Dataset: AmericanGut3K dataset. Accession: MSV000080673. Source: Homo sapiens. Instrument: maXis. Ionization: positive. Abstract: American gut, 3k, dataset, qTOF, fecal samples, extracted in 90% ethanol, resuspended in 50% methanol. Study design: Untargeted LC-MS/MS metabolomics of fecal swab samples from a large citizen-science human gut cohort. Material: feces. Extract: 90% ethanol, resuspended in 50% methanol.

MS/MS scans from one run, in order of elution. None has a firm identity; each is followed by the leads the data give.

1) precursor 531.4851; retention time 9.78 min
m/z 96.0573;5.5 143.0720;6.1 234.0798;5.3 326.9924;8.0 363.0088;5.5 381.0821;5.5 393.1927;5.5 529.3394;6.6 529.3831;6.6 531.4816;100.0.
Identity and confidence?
Best ion formula, uncertain: C32H64N2NaO2+. Another ion of the same compound would help confirm this.

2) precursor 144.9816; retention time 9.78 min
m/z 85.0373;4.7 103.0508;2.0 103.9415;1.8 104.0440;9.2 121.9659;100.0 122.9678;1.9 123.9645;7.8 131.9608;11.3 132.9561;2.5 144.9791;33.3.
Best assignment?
Reads as inorganic or metal-containing ion.

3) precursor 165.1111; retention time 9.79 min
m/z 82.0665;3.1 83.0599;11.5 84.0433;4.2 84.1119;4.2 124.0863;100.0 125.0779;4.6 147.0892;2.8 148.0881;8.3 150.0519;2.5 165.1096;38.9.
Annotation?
Best ion formula, uncertain: C6H14N4Na+. This spectrum alone may not be enough to confirm it.
Peak assignments: m/z 83.0599 C4H7N2+; m/z 124.0863 C6H10N3+; m/z 165.1096 C6H14N4Na+ precursor

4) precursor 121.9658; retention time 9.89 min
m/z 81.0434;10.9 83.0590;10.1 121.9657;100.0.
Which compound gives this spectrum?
Reads as inorganic or metal-containing ion. A better scan would help confirm this.

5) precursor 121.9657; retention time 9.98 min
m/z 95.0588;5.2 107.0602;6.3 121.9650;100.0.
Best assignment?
Reads as inorganic or metal-containing ion. A better scan would help confirm this.

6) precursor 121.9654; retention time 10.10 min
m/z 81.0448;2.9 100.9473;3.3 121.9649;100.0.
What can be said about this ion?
Reads as inorganic or metal-containing ion. A better scan would help confirm this.

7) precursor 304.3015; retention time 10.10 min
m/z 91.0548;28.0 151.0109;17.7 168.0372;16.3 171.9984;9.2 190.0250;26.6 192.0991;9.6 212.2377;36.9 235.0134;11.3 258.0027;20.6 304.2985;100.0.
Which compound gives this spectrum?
Best ion formula, uncertain: C21H38N+. A better scan would help confirm this.

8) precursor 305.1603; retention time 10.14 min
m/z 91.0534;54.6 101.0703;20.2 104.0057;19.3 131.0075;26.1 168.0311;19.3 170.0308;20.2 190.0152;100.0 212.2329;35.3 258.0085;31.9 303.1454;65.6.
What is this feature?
Fragments with one fitting formula: 101.0703 C4H9N2O+, 91.0534 C7H7+.
